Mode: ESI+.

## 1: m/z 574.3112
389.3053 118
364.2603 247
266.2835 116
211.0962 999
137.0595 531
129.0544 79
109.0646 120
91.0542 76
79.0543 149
A weak lead: LPS 22:4, C28H48NO9P, [M+H]+. A better scan would help confirm this. It comes off at 6.3 min.
Fragment ions: 389.3053 = C25H41O3+ | 364.2603 = C18H39NO4P+ | 266.2835 = C18H36N+ | 211.0962 = C11H15O4+ | 137.0595 = C8H9O2+ | 129.0544 = C6H9O3+ | 109.0646 = C7H9O+ | 91.0542 = C7H7+ | 79.0543 = C6H7+

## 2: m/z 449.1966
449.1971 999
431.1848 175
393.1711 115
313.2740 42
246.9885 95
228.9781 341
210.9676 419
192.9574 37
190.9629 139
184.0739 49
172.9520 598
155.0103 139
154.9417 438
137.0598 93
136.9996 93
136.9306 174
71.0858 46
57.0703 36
By mass alone: 137.0598 C8H9O2+, 71.0858 C5H11+, 57.0703 C4H9+. No confident formula. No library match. It comes off at 6.2 min.

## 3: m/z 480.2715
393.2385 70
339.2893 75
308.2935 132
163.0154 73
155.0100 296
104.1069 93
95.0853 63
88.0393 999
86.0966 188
Best ion formula, uncertain: C22H43NO8P+. It comes off at 6.1 min.
Fragment ions: 393.2385 = C19H38O6P+ | 339.2893 = C21H39O3+ | 308.2935 = C20H38NO+ | 163.0154 = C5H8O4P+ | 155.0100 = C3H8O5P+ | 104.1069 = C5H14NO+ | 95.0853 = C7H11+ | 88.0393 = C3H6NO2+ | 86.0966 = C5H12N+

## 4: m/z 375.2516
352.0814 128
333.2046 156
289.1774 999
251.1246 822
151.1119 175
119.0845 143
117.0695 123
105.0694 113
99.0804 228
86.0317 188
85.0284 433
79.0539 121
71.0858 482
Ion formula C23H35O4+; adduct and structure open. A better scan would help confirm this. It comes off at 6.1 min.

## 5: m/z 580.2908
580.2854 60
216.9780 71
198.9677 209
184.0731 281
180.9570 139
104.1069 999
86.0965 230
By mass alone: 104.1069 C5H14NO+, 86.0965 C5H12N+. Commonly read as 104.1069 (choline), though other structures fit. Tentative formulas, best first: C28H47NNaO8S+ (94% of fragment height). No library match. It comes off at 6.1 min.

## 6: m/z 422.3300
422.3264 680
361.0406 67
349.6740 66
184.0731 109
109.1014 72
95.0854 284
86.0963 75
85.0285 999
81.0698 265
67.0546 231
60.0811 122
By mass alone: 109.1014 C8H13+, 95.0854 C7H11+, 86.0963 C5H12N+, 85.0285 C4H5O2+, 81.0698 C6H9+, 67.0546 C5H7+, 60.0811 C3H10N+. Commonly read as 85.0285 (the acylcarnitine marker), though other structures fit. Tentative formulas, best first: C22H48NO4S+ (88% of fragment height). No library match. It comes off at 6.2 min.

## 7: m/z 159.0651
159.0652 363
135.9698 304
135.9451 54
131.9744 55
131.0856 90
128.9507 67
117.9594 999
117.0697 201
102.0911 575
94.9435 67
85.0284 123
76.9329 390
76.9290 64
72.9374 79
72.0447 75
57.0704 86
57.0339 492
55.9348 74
Best ion formula, uncertain: C7H11O4+. A better scan would help confirm this. It comes off at 6.3 min.

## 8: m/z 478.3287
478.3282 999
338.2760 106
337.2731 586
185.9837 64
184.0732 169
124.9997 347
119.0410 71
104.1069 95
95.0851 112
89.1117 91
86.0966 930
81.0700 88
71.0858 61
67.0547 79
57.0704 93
Likely the lipid LPC 16:0 (C24H50NO7P, [M+H-H2O]+). It comes off at 6.1 min.
Fragment ions: 478.3282 = precursor | 337.2731 = C21H37O3+ | 184.0732 = C5H15NO4P+ | 124.9997 = C2H6O4P+ | 104.1069 = C5H14NO+ | 95.0851 = C7H11+ | 86.0966 = C5H12N+ | 81.0700 = C6H9+ | 71.0858 = C5H11+ | 67.0547 = C5H7+ | 57.0704 = C4H9+

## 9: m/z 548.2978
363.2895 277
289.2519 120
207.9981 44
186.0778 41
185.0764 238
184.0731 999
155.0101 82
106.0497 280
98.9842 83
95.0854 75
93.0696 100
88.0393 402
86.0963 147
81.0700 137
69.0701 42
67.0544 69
A weak lead: LPS 20:3, C26H46NO9P, [M+H]+. It comes off at 6.1 min.
Fragment ions: 363.2895 = C23H39O3+ | 289.2519 = C20H33O+ | 184.0731 = C5H15NO4P+ | 155.0101 = C3H8O5P+ | 106.0497 = C3H8NO3+ | 98.9842 = H4O4P+ | 95.0854 = C7H11+ | 93.0696 = C7H9+ | 88.0393 = C3H6NO2+ | 86.0963 = C5H12N+ | 81.0700 = C6H9+ | 69.0701 = C5H9+ | 67.0544 = C5H7+

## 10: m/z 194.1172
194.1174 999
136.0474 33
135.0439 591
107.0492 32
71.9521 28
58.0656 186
Tentatively (4-carboxyphenyl)methyl-trimethylazanium, C[N+](C)(C)Cc1ccc(C(=O)O)cc1 (C11H16NO2, [M]+). It comes off at 6.2 min.
Chance of each structure for C11H16NO2 [M]+: (4-carboxyphenyl)methyl-trimethylazanium, C[N+](C)(C)Cc1ccc(C(=O)O)cc1: 0.57 | (3-carboxyphenyl)methyl-trimethylazanium, C[N+](C)(C)Cc1cccc(C(=O)O)c1: 0.06 | none of these: 0.37
Fragment ions: 194.1174 = precursor | 135.0439 = C8H7O2+ | 107.0492 = C7H7O+ | 58.0656 = C3H8N+

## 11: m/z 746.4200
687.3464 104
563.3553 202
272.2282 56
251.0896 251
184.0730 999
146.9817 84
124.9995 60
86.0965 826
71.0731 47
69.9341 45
Losses from the precursor: C3H9N to 687.3464. By mass alone: 86.0965 C5H12N+. Tentative formulas, best first: C35H66NNaO12P+ (90% of fragment height). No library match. It comes off at 6.0 min.

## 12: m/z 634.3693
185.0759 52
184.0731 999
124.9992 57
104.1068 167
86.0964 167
C31H57NO10P+; most likely C31H56NO10P as [M+H]+. No structure assigned. Likely class: Glycerophospholipids. It comes off at 6.2 min.
Fragment ions: 184.0731 = C5H15NO4P+ | 124.9992 = C2H6O4P+ | 104.1068 = C5H14NO+ | 86.0964 = C5H12N+

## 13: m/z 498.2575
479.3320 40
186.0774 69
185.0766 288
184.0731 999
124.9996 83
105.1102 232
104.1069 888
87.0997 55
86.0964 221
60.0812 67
By mass alone: 104.1069 C5H14NO+, 86.0964 C5H12N+, 60.0812 C3H10N+. Commonly read as 104.1069 (choline), though other structures fit. No confident formula. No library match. It comes off at 6.2 min.

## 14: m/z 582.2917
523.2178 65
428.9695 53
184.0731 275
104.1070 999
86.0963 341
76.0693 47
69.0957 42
A weak lead: LPC 20:4, C28H50NO7P, [M+K]+. A better scan would help confirm this. It comes off at 6.0 min.
Fragment ions: 104.1070 = C5H14NO+ | 86.0963 = C5H12N+

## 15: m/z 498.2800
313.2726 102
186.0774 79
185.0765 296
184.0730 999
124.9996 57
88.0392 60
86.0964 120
A weak lead: LPS 16:0, C22H44NO9P, [M+H]+. It comes off at 6.1 min.
Fragment ions: 313.2726 = C19H37O3+ | 184.0730 = C5H15NO4P+ | 124.9996 = C2H6O4P+ | 88.0392 = C3H6NO2+ | 86.0964 = C5H12N+

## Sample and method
Organism: Mus musculus
MS platform: Q Exactive
Preparation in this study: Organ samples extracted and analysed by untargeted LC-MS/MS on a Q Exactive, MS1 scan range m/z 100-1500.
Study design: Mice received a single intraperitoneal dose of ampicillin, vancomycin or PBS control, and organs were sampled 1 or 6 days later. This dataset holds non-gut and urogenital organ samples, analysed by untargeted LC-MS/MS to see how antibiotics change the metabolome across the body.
Sample: material: trachea; sex: female
Title: ABX 3D Mouse Plates 22-28
